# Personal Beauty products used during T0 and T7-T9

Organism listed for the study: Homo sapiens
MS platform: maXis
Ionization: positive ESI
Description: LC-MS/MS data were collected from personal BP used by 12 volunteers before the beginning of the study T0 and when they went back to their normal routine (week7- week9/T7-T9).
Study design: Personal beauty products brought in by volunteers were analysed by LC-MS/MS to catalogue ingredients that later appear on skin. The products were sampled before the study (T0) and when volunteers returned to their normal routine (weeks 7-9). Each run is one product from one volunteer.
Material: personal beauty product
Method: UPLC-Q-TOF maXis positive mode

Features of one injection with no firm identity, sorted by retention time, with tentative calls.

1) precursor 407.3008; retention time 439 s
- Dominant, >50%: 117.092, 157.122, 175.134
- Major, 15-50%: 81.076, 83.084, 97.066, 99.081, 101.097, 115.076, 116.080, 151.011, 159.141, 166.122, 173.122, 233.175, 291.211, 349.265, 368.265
Ion formula probably C21H43O7+. Much of the strong signal is not assigned to this ion.

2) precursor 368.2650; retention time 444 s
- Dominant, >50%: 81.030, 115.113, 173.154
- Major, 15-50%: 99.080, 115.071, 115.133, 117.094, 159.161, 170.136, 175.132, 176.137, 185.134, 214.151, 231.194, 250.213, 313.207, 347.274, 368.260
By mass alone: 173.154 C10H21O2+, 159.161 C7H19N4+, 115.113 C7H15O+. No formula scored well. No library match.

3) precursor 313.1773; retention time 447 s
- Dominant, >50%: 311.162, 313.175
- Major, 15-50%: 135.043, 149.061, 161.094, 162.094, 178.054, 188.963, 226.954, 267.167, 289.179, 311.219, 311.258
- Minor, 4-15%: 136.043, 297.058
Composition C18H26NaO3+; not identified further. This ion alone may not settle the call.

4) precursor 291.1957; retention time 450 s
- Dominant, >50%: 161.060 [C10H9O2+], 179.071 [C10H11O3+]
- Minor, 4-15%: 78.046, 99.078, 107.048 [C7H7O+], 133.066 [C9H9O+], 162.065, 178.957, 178.979, 180.070, 204.983, 249.915
Composition C18H27O3+; not identified further. This scan alone may not settle the call.
Candidates for C18H26O3 [M+H]+, with the chance of each: Octinoxate, CCCCC(CC)COC(=O)C=Cc1ccc(OC)cc1 0.29; octyl 3-(4-methoxyphenyl)prop-2-enoate, CCCCCCCCOC(=O)C=Cc1ccc(OC)cc1 0.06; octan-3-yl 3-(4-methoxyphenyl)prop-2-enoate, CCCCCC(CC)OC(=O)C=Cc1ccc(OC)cc1 0.04; other 0.61

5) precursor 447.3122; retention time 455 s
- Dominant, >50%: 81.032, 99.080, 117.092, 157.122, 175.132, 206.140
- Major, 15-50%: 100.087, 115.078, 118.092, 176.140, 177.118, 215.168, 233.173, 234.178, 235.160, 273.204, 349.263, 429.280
No formula scored well. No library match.

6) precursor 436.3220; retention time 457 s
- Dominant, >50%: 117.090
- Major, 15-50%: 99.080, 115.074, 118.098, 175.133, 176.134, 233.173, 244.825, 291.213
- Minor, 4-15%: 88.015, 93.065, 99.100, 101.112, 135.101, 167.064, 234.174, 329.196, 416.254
By mass alone: 135.101 C6H15O3+, 118.098 C4H12N3O+. No formula scored well. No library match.

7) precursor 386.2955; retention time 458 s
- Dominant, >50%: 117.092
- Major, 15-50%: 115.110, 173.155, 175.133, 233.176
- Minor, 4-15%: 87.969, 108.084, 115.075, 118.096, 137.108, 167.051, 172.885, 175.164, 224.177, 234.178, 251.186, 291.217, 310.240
By mass alone: 137.108 C8H13N2+. No formula scored well. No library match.

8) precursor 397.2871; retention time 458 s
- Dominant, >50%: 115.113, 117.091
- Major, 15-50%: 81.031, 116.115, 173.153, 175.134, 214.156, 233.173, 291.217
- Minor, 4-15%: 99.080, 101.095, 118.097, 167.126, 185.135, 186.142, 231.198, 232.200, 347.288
By mass alone: 115.113 C7H15O+. No formula scored well. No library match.
